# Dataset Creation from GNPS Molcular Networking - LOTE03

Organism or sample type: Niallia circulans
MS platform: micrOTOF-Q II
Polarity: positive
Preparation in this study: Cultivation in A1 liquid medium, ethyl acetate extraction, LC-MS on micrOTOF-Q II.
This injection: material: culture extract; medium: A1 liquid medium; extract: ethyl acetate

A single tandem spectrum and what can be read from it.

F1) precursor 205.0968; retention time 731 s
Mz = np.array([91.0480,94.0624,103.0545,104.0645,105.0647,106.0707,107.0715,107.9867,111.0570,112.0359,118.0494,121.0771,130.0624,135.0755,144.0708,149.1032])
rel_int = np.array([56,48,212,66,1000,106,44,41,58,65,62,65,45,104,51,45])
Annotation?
Small ions: 103.0545 C8H7+. Candidate ion formulas, none certain: C11H13N2O2+ (score 0.34, explains 31%). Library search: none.
